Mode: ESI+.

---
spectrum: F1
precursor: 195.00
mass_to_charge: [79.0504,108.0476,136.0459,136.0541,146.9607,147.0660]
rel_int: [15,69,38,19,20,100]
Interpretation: Likely inorganic or metal-containing ion. This scan alone may not settle the call. Observed at 3.1 min.

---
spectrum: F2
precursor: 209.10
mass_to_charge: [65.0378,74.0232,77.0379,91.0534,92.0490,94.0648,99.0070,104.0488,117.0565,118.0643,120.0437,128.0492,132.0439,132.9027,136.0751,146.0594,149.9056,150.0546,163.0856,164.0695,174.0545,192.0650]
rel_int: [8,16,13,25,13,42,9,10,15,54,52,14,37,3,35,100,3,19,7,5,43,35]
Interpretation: Likely inorganic or metal-containing ion. This scan alone may not settle the call. Observed at 3.1 min.

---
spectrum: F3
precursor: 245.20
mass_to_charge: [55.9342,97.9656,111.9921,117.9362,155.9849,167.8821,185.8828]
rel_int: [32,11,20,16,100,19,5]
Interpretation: Likely inorganic or metal-containing ion. This scan alone may not settle the call. Observed at 3.1 min.

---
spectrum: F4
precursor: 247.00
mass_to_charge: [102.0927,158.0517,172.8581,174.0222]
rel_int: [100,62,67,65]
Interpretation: Likely inorganic or metal-containing ion. This scan alone may not settle the call. Observed at 3.1 min.

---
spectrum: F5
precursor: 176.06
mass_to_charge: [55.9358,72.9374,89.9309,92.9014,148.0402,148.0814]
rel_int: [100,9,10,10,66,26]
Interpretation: Likely inorganic or metal-containing ion. This scan alone may not settle the call. Observed at 3.1 min.

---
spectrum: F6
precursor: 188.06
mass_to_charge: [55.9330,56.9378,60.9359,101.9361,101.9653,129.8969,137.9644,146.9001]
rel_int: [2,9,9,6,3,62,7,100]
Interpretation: Likely inorganic or metal-containing ion. Observed at 3.1 min.

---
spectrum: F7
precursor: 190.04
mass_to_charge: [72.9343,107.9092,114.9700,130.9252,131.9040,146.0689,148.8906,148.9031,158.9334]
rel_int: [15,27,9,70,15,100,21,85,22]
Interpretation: Likely inorganic or metal-containing ion. This scan alone may not settle the call. Observed at 3.1 min.

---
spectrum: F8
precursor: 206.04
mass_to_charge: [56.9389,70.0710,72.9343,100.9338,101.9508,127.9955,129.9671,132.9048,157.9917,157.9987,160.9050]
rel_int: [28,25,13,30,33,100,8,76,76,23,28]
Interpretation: Likely inorganic or metal-containing ion. This scan alone may not settle the call. Observed at 3.1 min.

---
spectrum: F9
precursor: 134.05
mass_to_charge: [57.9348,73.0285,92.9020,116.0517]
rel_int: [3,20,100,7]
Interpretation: Likely inorganic or metal-containing ion. This scan alone may not settle the call. Observed at 3.1 min.

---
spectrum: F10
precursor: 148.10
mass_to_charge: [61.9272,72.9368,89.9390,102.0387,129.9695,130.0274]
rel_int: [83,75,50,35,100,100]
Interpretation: Likely inorganic or metal-containing ion. This scan alone may not settle the call. Observed at 3.1 min.

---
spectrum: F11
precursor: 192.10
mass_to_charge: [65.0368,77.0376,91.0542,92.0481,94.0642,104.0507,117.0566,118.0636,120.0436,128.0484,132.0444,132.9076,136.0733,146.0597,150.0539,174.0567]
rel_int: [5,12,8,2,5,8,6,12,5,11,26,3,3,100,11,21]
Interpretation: Likely inorganic or metal-containing ion. This scan alone may not settle the call. Observed at 3.1 min.

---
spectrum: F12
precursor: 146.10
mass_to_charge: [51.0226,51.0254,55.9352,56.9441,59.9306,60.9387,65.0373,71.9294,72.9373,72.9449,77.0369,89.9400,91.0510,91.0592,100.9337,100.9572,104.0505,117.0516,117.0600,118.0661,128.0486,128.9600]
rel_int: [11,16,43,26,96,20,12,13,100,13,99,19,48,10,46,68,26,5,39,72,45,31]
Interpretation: Likely inorganic or metal-containing ion. This scan alone may not settle the call. Observed at 3.1 min.

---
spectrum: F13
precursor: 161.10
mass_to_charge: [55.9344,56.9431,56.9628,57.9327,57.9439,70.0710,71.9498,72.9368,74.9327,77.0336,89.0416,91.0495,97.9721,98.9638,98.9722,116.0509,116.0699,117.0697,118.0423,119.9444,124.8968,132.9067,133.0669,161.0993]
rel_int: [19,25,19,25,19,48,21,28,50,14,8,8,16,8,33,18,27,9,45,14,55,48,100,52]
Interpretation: Likely inorganic or metal-containing ion. This scan alone may not settle the call. Observed at 3.1 min.

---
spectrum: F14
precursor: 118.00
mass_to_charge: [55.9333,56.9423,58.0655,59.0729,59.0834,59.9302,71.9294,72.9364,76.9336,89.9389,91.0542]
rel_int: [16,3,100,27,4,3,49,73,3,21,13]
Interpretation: Likely inorganic or metal-containing ion. Observed at 3.1 min.

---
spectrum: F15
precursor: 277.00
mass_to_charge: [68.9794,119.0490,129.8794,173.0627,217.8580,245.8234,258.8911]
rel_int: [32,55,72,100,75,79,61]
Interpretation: Likely inorganic or metal-containing ion. This scan alone may not settle the call. Observed at 3.1 min.

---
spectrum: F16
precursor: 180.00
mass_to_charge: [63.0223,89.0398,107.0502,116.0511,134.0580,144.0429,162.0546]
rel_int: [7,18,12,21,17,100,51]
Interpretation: Likely inorganic or metal-containing ion. This scan alone may not settle the call. Observed at 3.1 min.

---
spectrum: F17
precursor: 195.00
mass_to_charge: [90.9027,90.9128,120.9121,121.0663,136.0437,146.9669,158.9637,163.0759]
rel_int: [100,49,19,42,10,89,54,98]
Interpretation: Likely inorganic or metal-containing ion. This scan alone may not settle the call. Observed at 3.1 min.

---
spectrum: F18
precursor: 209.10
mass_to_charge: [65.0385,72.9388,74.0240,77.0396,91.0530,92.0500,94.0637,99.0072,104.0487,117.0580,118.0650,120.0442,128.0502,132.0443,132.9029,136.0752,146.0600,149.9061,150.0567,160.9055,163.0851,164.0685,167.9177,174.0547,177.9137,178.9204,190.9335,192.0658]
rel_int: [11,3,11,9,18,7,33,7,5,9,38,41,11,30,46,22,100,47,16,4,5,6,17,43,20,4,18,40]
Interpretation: Likely inorganic or metal-containing ion. This scan alone may not settle the call. Observed at 3.1 min.

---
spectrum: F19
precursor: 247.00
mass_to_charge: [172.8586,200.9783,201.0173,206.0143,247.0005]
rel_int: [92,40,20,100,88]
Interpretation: Likely inorganic or metal-containing ion. This scan alone may not settle the call. Observed at 3.1 min.

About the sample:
Acquired on: ABI Sciex 5600 TripleTOF
Preparation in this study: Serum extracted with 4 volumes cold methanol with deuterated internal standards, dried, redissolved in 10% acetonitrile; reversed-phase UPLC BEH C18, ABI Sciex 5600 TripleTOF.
Run type: standard
Run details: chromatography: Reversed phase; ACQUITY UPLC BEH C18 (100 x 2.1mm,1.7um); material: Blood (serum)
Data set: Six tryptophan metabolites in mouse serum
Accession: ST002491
